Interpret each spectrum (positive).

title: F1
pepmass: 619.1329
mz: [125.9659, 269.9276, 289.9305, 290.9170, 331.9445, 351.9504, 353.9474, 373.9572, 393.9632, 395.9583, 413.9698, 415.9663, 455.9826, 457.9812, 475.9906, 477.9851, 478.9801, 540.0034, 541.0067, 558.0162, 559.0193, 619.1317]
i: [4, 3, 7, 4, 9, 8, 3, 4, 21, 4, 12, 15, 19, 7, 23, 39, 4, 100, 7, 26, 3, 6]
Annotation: Likely inorganic or metal-containing ion. Confidence 0.80. Observed at 459 s.

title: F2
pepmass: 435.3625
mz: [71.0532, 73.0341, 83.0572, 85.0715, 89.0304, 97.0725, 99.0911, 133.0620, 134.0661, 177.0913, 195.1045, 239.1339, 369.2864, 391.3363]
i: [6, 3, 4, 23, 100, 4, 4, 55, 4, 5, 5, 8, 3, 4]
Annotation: Formula candidates: C23H51N2O3S+ (score 0.20, explains 63%). Observed at 408 s.

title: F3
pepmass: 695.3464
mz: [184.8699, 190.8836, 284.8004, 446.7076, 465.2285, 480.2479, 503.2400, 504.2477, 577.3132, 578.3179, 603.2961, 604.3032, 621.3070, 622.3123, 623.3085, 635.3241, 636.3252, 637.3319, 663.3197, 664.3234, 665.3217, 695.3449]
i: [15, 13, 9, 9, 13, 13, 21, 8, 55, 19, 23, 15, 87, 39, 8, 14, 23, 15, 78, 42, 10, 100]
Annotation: Precursor loses CH4O to 663.3197, C2H4O2 to 635.3241. Observed at 516 s.

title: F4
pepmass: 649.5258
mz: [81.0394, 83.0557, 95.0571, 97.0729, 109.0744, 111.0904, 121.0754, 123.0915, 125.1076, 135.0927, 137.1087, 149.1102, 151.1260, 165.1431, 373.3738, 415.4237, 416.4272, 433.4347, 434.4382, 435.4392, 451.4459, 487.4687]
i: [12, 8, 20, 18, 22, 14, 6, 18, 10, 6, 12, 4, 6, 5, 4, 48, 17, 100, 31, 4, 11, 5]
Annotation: Low-mass fragments fit 137.1087 C8H13N2+, 125.1076 C7H13N2+. Observed at 396 s.

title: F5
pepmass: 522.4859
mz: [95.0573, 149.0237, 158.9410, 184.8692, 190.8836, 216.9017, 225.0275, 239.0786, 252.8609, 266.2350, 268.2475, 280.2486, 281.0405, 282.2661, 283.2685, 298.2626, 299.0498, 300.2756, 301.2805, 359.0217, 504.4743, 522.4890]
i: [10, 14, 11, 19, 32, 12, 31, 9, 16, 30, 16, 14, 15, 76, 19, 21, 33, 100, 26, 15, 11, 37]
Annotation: Precursor loses H2O to 504.4743. Observed at 537 s.

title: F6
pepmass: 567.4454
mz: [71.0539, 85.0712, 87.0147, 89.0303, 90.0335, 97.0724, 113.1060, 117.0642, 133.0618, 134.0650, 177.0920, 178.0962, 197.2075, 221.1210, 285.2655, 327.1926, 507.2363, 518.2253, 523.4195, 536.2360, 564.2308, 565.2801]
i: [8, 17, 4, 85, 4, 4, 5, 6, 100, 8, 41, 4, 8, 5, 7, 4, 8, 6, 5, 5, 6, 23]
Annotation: Low-mass fragments fit 117.0642 C4H9N2O2+, 113.1060 C6H13N2+. Observed at 403 s.

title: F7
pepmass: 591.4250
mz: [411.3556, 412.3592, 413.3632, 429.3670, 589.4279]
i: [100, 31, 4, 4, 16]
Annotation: Precursor loses C6H12O6 to 411.3556. Formula candidates: C30H59N2O9+ (score 0.16, explains 78%). Observed at 399 s.

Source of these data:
Source: Cyanobacteria
MS platform: maXis
Sample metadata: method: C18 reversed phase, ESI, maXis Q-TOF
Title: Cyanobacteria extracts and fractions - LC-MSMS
Keywords: Cyanobacteria
